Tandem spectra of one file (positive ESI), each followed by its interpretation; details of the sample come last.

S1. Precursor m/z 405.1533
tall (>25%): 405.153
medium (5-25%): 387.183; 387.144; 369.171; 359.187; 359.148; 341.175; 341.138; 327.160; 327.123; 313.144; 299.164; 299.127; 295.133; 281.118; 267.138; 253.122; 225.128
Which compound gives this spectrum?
Ion formula probably C21H25O8+. This scan alone may not settle the call. RT = 5.9 min.
Peaks:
  m/z 405.153 C21H25O8+ (precursor)
  m/z 387.144 C21H23O7+ loss of H2O
  m/z 359.148 C20H23O6+ loss of CH2O2
  m/z 341.138 C20H21O5+ loss of CH2O2 + H2O
  m/z 327.160 C20H23O4+ loss of CH2O4
  m/z 327.123 C19H19O5+ loss of C2H6O3
  m/z 313.144 C19H21O4+ loss of C2H4O4
  m/z 299.164 C19H23O3+
  m/z 299.127 C18H19O4+
  m/z 295.133 C19H19O3+
  m/z 281.118 C18H17O3+
  m/z 267.138 C18H19O2+
  m/z 253.122 C17H17O2+
  m/z 225.128 C16H17O+

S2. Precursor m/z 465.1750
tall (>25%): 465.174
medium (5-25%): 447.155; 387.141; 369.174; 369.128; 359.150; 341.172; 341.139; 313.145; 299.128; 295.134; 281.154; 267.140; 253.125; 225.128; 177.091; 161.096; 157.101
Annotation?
Ion formula probably C23H29O10+. This scan alone may not settle the call. RT = 6.2 min.
Peaks:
  m/z 465.174 C23H29O10+ (precursor)
  m/z 341.139 C20H21O5+
  m/z 299.128 C18H19O4+
  m/z 295.134 C19H19O3+
  m/z 281.154 C19H21O2+
  m/z 225.128 C16H17O+
  m/z 177.091 C11H13O2+
  m/z 161.096 C11H13O+
  m/z 157.101 C12H13+

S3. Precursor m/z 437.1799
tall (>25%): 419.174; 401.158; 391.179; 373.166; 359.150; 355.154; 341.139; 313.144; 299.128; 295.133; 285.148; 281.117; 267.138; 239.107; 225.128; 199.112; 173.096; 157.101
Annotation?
Likely formula C22H28O9 ([M+H]+, ion C22H29O9+). RT = 5.8 min.
Peaks:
  m/z 355.154 C21H23O5+ loss of CH6O4
  m/z 341.139 C20H21O5+ loss of C2H8O4
  m/z 313.144 C19H21O4+
  m/z 299.128 C18H19O4+
  m/z 295.133 C19H19O3+
  m/z 285.148 C18H21O3+
  m/z 267.138 C18H19O2+
  m/z 239.107 C16H15O2+
  m/z 225.128 C16H17O+
  m/z 199.112 C14H15O+
  m/z 173.096 C12H13O+
  m/z 157.101 C12H13+

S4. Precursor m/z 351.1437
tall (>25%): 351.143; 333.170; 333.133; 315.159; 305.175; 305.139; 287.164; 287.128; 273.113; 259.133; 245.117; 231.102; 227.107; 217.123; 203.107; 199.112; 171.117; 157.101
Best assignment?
Likely formula C18H22O7 ([M+H]+, ion C18H23O7+). RT = 6.2 min.
Peaks:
  m/z 351.143 C18H23O7+ (precursor)
  m/z 333.133 C18H21O6+ loss of H2O
  m/z 305.139 C17H21O5+ loss of CH2O2
  m/z 287.128 C17H19O4+ loss of CH2O2 + H2O
  m/z 273.113 C16H17O4+ loss of C2H6O3
  m/z 259.133 C16H19O3+ loss of C2H4O4
  m/z 245.117 C15H17O3+
  m/z 231.102 C14H15O3+
  m/z 227.107 C15H15O2+
  m/z 217.123 C14H17O2+
  m/z 203.107 C13H15O2+
  m/z 199.112 C14H15O+
  m/z 171.117 C13H15+
  m/z 157.101 C12H13+

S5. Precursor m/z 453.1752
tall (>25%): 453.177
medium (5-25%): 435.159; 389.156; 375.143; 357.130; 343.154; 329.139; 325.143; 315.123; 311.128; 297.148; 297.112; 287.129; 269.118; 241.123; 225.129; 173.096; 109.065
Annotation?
Ion formula probably C22H29O10+. RT = 6.2 min.
Peaks:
  m/z 453.177 C22H29O10+ (precursor)
  m/z 375.143 C20H23O7+ loss of C2H6O3
  m/z 343.154 C20H23O5+
  m/z 329.139 C19H21O5+
  m/z 325.143 C20H21O4+
  m/z 315.123 C18H19O5+
  m/z 311.128 C19H19O4+
  m/z 297.148 C19H21O3+
  m/z 287.129 C17H19O4+
  m/z 269.118 C17H17O3+
  m/z 241.123 C16H17O2+
  m/z 173.096 C12H13O+
  m/z 109.065 C7H9O+

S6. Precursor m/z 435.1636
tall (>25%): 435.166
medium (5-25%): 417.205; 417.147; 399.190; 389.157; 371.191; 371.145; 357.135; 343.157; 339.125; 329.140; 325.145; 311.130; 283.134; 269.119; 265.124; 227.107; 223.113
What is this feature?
Reads as metal adduct ion. RT = 5.8 min

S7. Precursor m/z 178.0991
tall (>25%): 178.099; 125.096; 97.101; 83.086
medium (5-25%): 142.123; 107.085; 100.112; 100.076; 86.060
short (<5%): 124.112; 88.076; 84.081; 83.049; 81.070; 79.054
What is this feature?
Tentatively 8-chlorooctanamide, NC(=O)CCCCCCCCl (C8H16ClNO, [M+H]+). Likely class: Fatty Acyls. RT = 6.7 min.
Peaks:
  m/z 178.099 C8H17ClNO+ (precursor)
  m/z 142.123 C8H16NO+ loss of HCl
  m/z 100.112 C6H14N+ loss of C2H3ClO
  m/z 100.076 C5H10NO+ loss of C3H7Cl
  m/z 97.101 C7H13+ loss of CH4ClNO
  m/z 86.060 C4H8NO+ loss of C4H9Cl
  m/z 83.086 C6H11+ loss of C2H6ClNO
  m/z 81.070 C6H9+ loss of C2H8ClNO
  m/z 79.054 C6H7+ loss of C2H10ClNO
Chance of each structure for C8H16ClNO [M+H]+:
  8-chlorooctanamide, NC(=O)CCCCCCCCl: 0.64
  something else: 0.36

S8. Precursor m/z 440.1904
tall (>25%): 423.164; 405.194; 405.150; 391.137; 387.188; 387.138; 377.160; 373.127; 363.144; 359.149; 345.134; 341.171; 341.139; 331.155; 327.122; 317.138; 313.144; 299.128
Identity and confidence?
Ion formula C21H30NO9+; adduct and structure open. RT = 5.9 min.
Peaks:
  m/z 423.164 C21H27O9+ loss of NH3
  m/z 387.188 C18H29NO8+•
  m/z 377.160 C20H25O7+ loss of CH5NO2
  m/z 373.127 C20H21O7+ loss of CH9NO2
  m/z 363.144 C19H23O7+ loss of C2H7NO2
  m/z 359.149 C20H23O6+ loss of CH7NO3
  m/z 345.134 C19H21O6+ loss of C2H9NO3
  m/z 331.155 C19H23O5+
  m/z 327.122 C19H19O5+
  m/z 317.138 C18H21O5+
  m/z 313.144 C19H21O4+
  m/z 299.128 C18H19O4+

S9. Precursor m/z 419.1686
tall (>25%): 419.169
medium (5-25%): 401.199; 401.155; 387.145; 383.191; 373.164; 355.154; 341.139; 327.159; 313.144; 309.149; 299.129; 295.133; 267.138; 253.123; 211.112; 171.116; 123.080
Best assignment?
Ion formula C22H27O8+; adduct and structure open. RT = 6.2 min.
Peaks:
  m/z 419.169 C22H27O8+ (precursor)
  m/z 373.164 C21H25O6+ loss of CH2O2
  m/z 355.154 C21H23O5+ loss of CH2O2 + H2O
  m/z 341.139 C20H21O5+ loss of C2H6O3
  m/z 327.159 C20H23O4+ loss of C2H4O4
  m/z 313.144 C19H21O4+
  m/z 309.149 C20H21O3+
  m/z 299.129 C18H19O4+
  m/z 295.133 C19H19O3+
  m/z 267.138 C18H19O2+
  m/z 253.123 C17H17O2+
  m/z 211.112 C15H15O+
  m/z 171.116 C13H15+
  m/z 123.080 C8H11O+

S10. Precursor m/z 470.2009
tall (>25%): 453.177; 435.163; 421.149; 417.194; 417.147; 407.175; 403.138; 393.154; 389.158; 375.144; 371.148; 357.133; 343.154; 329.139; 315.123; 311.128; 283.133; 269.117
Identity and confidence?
Ion formula C22H32NO10+; adduct and structure open. RT = 5.8 min.
Peaks:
  m/z 421.149 C21H25O9+ loss of CH7NO
  m/z 403.138 C21H23O8+ loss of CH9NO2
  m/z 393.154 C20H25O8+ loss of C2H7NO2
  m/z 375.144 C20H23O7+ loss of C2H9NO3
  m/z 371.148 C21H23O6+ loss of CH9NO4
  m/z 357.133 C20H21O6+
  m/z 343.154 C20H23O5+
  m/z 329.139 C19H21O5+
  m/z 311.128 C19H19O4+

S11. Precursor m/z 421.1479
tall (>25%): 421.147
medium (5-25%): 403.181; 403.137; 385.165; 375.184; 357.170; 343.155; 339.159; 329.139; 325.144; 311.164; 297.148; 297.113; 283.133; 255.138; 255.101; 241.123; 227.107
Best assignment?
Ion formula probably C21H25O9+. This scan alone may not settle the call. RT = 5.8 min.
Peaks:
  m/z 421.147 C21H25O9+ (precursor)
  m/z 343.155 C20H23O5+ loss of CH2O4
  m/z 329.139 C19H21O5+ loss of C2H4O4
  m/z 325.144 C20H21O4+ loss of CH4O5
  m/z 297.148 C19H21O3+
  m/z 297.113 C18H17O4+
  m/z 283.133 C18H19O3+
  m/z 255.138 C17H19O2+
  m/z 255.101 C16H15O3+
  m/z 241.123 C16H17O2+
  m/z 227.107 C15H15O2+

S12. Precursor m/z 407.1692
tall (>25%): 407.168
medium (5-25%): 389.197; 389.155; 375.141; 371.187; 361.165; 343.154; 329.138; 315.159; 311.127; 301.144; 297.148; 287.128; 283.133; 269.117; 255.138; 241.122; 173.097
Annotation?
Likely formula C21H26O8 ([M+H]+, ion C21H27O8+). RT = 6.6 min.
Peaks:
  m/z 407.168 C21H27O8+ (precursor)
  m/z 361.165 C20H25O6+ loss of CH2O2
  m/z 343.154 C20H23O5+ loss of CH2O2 + H2O
  m/z 329.138 C19H21O5+ loss of C2H6O3
  m/z 315.159 C19H23O4+ loss of C2H4O4
  m/z 311.127 C19H19O4+ loss of C2H8O4
  m/z 301.144 C18H21O4+
  m/z 297.148 C19H21O3+
  m/z 287.128 C17H19O4+
  m/z 283.133 C18H19O3+
  m/z 269.117 C17H17O3+
  m/z 255.138 C17H19O2+
  m/z 241.122 C16H17O2+
  m/z 173.097 C12H13O+

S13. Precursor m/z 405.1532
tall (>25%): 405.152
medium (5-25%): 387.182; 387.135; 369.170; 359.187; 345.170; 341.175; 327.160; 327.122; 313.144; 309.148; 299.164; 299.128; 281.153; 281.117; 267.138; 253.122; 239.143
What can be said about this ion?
Ion formula probably C21H25O8+. Possibly formed in the source. RT = 6.6 min.
Peaks:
  m/z 405.152 C21H25O8+ (precursor)
  m/z 327.160 C20H23O4+ loss of CH2O4
  m/z 327.122 C19H19O5+ loss of C2H6O3
  m/z 313.144 C19H21O4+ loss of C2H4O4
  m/z 309.148 C20H21O3+ loss of CH4O5
  m/z 299.164 C19H23O3+
  m/z 299.128 C18H19O4+
  m/z 281.153 C19H21O2+
  m/z 281.117 C18H17O3+
  m/z 267.138 C18H19O2+
  m/z 253.122 C17H17O2+
  m/z 239.143 C17H19O+

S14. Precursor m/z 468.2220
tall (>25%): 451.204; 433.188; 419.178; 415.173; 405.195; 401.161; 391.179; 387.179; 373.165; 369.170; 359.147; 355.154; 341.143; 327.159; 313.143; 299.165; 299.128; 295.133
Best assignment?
Likely formula C23H30O9 ([M+NH4]+, ion C23H34NO9+). RT = 6.7 min

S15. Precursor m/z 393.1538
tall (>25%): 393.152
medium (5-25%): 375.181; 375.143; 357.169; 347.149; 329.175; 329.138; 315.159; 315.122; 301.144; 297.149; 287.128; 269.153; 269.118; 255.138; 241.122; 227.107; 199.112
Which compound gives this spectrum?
Ion formula probably C20H25O8+. RT = 6.5 min.
Peaks:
  m/z 393.152 C20H25O8+ (precursor)
  m/z 375.143 C20H23O7+ loss of H2O
  m/z 347.149 C19H23O6+ loss of CH2O2
  m/z 329.138 C19H21O5+ loss of CH2O2 + H2O
  m/z 315.159 C19H23O4+ loss of CH2O4
  m/z 315.122 C18H19O5+ loss of C2H6O3
  m/z 301.144 C18H21O4+ loss of C2H4O4
  m/z 297.149 C19H21O3+ loss of CH4O5
  m/z 287.128 C17H19O4+
  m/z 269.153 C18H21O2+
  m/z 269.118 C17H17O3+
  m/z 255.138 C17H19O2+
  m/z 241.122 C16H17O2+
  m/z 227.107 C15H15O2+
  m/z 199.112 C14H15O+

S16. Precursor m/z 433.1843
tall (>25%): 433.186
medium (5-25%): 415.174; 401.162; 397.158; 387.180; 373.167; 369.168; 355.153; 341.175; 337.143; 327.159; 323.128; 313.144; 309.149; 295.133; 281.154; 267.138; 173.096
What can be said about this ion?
Ion formula C23H29O8+; adduct and structure open. This scan alone may not settle the call. RT = 6.5 min.
Peaks:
  m/z 433.186 C23H29O8+ (precursor)
  m/z 415.174 C23H27O7+ loss of H2O
  m/z 387.180 C22H27O6+ loss of CH2O2
  m/z 355.153 C21H23O5+ loss of C2H6O3
  m/z 341.175 C21H25O4+ loss of C2H4O4
  m/z 337.143 C21H21O4+ loss of C2H8O4
  m/z 327.159 C20H23O4+
  m/z 323.128 C20H19O4+
  m/z 313.144 C19H21O4+
  m/z 309.149 C20H21O3+
  m/z 295.133 C19H19O3+
  m/z 281.154 C19H21O2+
  m/z 267.138 C18H19O2+
  m/z 173.096 C12H13O+

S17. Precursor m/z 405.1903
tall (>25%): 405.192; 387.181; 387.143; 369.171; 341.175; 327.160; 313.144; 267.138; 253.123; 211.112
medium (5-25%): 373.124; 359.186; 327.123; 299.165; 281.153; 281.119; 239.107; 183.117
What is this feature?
Likely formula C22H28O7 ([M+H]+, ion C22H29O7+). RT = 6.5 min.
Peaks:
  m/z 405.192 C22H29O7+ (precursor)
  m/z 387.181 C22H27O6+ loss of H2O
  m/z 369.171 C22H25O5+ loss of 2 H2O
  m/z 359.186 C21H27O5+ loss of CH2O2
  m/z 341.175 C21H25O4+ loss of CH2O2 + H2O
  m/z 327.160 C20H23O4+ loss of C2H6O3
  m/z 327.123 C19H19O5+ loss of C3H10O2
  m/z 313.144 C19H21O4+ loss of C3H8O3
  m/z 299.165 C19H23O3+
  m/z 281.153 C19H21O2+
  m/z 267.138 C18H19O2+
  m/z 253.123 C17H17O2+
  m/z 239.107 C16H15O2+
  m/z 211.112 C15H15O+
  m/z 183.117 C14H15+

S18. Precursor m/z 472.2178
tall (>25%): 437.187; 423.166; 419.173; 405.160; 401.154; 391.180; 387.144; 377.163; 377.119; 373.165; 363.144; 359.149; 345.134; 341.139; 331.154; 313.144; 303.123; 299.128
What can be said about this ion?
Likely formula C22H30O10 ([M+NH4]+, ion C22H34NO10+). RT = 5.9 min

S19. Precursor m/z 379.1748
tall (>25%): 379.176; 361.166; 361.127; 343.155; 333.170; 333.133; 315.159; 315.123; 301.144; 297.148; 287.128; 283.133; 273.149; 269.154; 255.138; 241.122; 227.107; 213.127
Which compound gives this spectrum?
Likely formula C20H26O7 ([M+H]+, ion C20H27O7+). RT = 5.8 min.
Peaks:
  m/z 379.176 C20H27O7+ (precursor)
  m/z 361.166 C20H25O6+ loss of H2O
  m/z 343.155 C20H23O5+ loss of 2 H2O
  m/z 333.170 C19H25O5+ loss of CH2O2
  m/z 333.133 C18H21O6+ loss of C2H6O
  m/z 315.159 C19H23O4+ loss of CH2O2 + H2O
  m/z 315.123 C18H19O5+ loss of C2H8O2
  m/z 301.144 C18H21O4+ loss of C2H6O3
  m/z 297.148 C19H21O3+ loss of CH6O4
  m/z 287.128 C17H19O4+ loss of C3H8O3
  m/z 283.133 C18H19O3+ loss of C2H8O4
  m/z 273.149 C17H21O3+
  m/z 269.154 C18H21O2+
  m/z 255.138 C17H19O2+
  m/z 241.122 C16H17O2+
  m/z 227.107 C15H15O2+
  m/z 213.127 C15H17O+

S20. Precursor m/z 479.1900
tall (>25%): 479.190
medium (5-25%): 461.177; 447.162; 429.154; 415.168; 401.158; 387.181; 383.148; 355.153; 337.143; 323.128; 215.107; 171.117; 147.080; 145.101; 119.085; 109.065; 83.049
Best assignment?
Ion formula probably C24H31O10+. This scan alone may not settle the call. RT = 6.6 min.
Peaks:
  m/z 479.190 C24H31O10+ (precursor)
  m/z 429.154 C23H25O8+ loss of CH6O2
  m/z 387.181 C22H27O6+ loss of C2H4O4
  m/z 383.148 C22H23O6+ loss of C2H8O4
  m/z 355.153 C21H23O5+
  m/z 337.143 C21H21O4+
  m/z 215.107 C14H15O2+
  m/z 171.117 C13H15+
  m/z 147.080 C10H11O+
  m/z 145.101 C11H13+
  m/z 119.085 C9H11+
  m/z 109.065 C7H9O+
  m/z 83.049 C5H7O+

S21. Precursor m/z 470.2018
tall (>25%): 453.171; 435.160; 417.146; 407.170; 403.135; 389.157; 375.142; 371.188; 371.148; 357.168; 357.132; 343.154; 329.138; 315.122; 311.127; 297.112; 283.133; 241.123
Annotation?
Likely formula C22H28O10 ([M+NH4]+, ion C22H32NO10+). RT = 6.2 min.
Peaks:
  m/z 407.170 C21H27O8+ loss of CH5NO2
  m/z 371.148 C21H23O6+ loss of CH9NO4
  m/z 357.132 C20H21O6+
  m/z 343.154 C20H23O5+
  m/z 329.138 C19H21O5+
  m/z 311.127 C19H19O4+
  m/z 241.123 C16H17O2+

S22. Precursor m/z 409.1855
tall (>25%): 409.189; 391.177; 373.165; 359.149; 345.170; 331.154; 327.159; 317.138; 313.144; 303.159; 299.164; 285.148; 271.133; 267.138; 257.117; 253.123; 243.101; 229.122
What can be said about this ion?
Likely formula C21H28O8 ([M+H]+, ion C21H29O8+). RT = 6.4 min.
Peaks:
  m/z 409.189 C21H29O8+ (precursor)
  m/z 373.165 C21H25O6+ loss of 2 H2O
  m/z 359.149 C20H23O6+ loss of CH6O2
  m/z 345.170 C20H25O5+ loss of CH2O2 + H2O
  m/z 331.154 C19H23O5+ loss of C2H6O3
  m/z 327.159 C20H23O4+ loss of CH6O4
  m/z 317.138 C18H21O5+ loss of C3H8O3
  m/z 313.144 C19H21O4+ loss of C2H8O4
  m/z 303.159 C18H23O4+
  m/z 299.164 C19H23O3+
  m/z 285.148 C18H21O3+
  m/z 271.133 C17H19O3+
  m/z 267.138 C18H19O2+
  m/z 257.117 C16H17O3+
  m/z 243.101 C15H15O3+
  m/z 229.122 C15H17O2+

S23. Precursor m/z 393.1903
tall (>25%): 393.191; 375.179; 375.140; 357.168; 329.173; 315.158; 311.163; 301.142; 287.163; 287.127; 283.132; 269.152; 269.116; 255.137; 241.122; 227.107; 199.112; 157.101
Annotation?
Likely formula C21H28O7 ([M+H]+, ion C21H29O7+). RT = 6.7 min

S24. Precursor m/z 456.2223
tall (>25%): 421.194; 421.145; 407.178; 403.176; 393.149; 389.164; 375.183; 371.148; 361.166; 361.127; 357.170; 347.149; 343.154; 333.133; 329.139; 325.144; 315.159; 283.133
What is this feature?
Ion formula C22H34NO9+; adduct and structure open. This scan alone may not settle the call. RT = 6.4 min

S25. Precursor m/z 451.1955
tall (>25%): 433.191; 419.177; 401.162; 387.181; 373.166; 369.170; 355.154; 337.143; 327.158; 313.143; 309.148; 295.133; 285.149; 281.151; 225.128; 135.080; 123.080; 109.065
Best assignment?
Likely formula C23H30O9 ([M+H]+, ion C23H31O9+). RT = 6.4 min.
Peaks:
  m/z 387.181 C22H27O6+ loss of CH2O2 + H2O
  m/z 369.170 C22H25O5+ loss of CH6O4
  m/z 355.154 C21H23O5+ loss of C2H8O4
  m/z 337.143 C21H21O4+
  m/z 327.158 C20H23O4+
  m/z 313.143 C19H21O4+
  m/z 309.148 C20H21O3+
  m/z 285.149 C18H21O3+
  m/z 225.128 C16H17O+
  m/z 135.080 C9H11O+
  m/z 123.080 C8H11O+
  m/z 109.065 C7H9O+

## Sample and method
Source given for the study: environmental samples
Mass spectrometer: Q Exactive
Material: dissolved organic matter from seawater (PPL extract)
Extract: solid phase extraction (PPL), methanol
Method: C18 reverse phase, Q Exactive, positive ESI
Dataset: Lab ETNP 2017 and 2018
